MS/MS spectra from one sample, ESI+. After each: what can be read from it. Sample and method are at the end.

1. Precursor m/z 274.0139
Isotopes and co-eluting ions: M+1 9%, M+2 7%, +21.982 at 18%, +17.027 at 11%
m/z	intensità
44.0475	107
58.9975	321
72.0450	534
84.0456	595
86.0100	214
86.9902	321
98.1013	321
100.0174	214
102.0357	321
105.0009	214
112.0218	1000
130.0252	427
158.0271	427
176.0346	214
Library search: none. No formula scored well. Small ions: 84.0456 C4H6NO+, 72.0450 C3H6NO+. Often a marker: 84.0456 (glutamate or glutamine fragment); isomers are possible. Elutes at 7.9 min.

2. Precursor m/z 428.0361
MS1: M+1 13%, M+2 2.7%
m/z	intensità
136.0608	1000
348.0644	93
[M+H]+ of C10H15N5O10P2; probably Adenosine 5'-diphosphate, Nc1ncnc2c1ncn2C1OC(COP(=O)(O)OP(=O)(O)O)C(O)C1O or a near isomer. Estimated probability 0.87. Elutes at 7.9 min.
Possible structures for C10H15N5O10P2 [M+H]+ (probability): Adenosine 5'-diphosphate, Nc1ncnc2c1ncn2C1OC(COP(=O)(O)OP(=O)(O)O)C(O)C1O, p=0.45; Adenosine 3',5'-diphosphate, Nc1ncnc2c1ncn2C1OC(COP(=O)(O)O)C(OP(=O)(O)O)C1O, p=0.05; not listed, p=0.50

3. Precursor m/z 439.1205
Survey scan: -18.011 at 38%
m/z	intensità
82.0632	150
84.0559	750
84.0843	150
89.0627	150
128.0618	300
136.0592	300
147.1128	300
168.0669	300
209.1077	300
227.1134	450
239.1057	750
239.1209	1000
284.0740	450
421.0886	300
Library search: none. Formula candidates: C14H24N4O10P+ (score 0.12, explains 82%). Elutes at 7.9 min.

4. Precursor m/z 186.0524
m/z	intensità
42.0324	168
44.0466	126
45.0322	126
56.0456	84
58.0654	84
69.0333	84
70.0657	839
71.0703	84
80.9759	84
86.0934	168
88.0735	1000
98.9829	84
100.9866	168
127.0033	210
Composition C4H13NO5P+; not identified further. The spectrum may be mixed. Elutes at 8.0 min.

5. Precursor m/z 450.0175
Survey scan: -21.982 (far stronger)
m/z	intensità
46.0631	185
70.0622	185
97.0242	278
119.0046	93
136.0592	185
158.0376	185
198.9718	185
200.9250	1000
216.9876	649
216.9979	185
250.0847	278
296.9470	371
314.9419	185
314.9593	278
Ion C10H15N5NaO10P2+, likely [M+Na]+ of C10H15N5O10P2; structure open. Elutes at 7.9 min.

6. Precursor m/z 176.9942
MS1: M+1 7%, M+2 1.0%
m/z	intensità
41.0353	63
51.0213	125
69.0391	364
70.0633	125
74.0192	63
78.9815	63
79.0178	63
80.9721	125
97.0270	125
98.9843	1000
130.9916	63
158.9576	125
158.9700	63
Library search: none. No formula scored well. Mass differences fit HPO3 to 97.0270. Small ions: 79.0178 C5H3O+. Elutes at 7.9 min.

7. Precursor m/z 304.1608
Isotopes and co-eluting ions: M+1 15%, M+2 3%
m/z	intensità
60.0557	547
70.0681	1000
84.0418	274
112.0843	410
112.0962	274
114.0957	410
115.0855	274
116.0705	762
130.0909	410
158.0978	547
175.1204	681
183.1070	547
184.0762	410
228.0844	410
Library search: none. No formula scored well. Mass differences fit C5H7NO3 to 175.1204. Small ions: 116.0705 C5H10NO2+, 115.0855 C5H11N2O+. Elutes at 7.9 min.

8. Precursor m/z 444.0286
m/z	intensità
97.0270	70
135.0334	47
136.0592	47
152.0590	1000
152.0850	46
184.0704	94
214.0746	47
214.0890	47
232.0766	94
Tentatively Guanosine diphosphate, Nc1nc(=O)c2ncn(C3OC(COP(=O)(O)OP(=O)(O)O)C(O)C3O)c2[nH]1 (C10H15N5O11P2, [M+H]+). This scan alone may not settle the call. Estimated probability 0.67. Elutes at 8.0 min.
Peak assignments: m/z 136.0592 C4H10NO4+; m/z 184.0704 C7H10N3O3+
Possible structures for C10H15N5O11P2 [M+H]+ (probability): Guanosine diphosphate, Nc1nc(=O)c2ncn(C3OC(COP(=O)(O)OP(=O)(O)O)C(O)C3O)c2[nH]1, p=0.67; not listed, p=0.33

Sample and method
Sample origin: Homo sapiens
MS platform: ABI Sciex 6600 TripleTOF
Sample metadata: strain: PLC/PRF/5 (PLC) hepatocellular carcinoma cell line; genotype: circLARP2 knockout; material: Cultured cells; chromatography: HILIC; ACQUITY UPLC BEH Amide (100 x 2.1mm,1.7um)
Dataset: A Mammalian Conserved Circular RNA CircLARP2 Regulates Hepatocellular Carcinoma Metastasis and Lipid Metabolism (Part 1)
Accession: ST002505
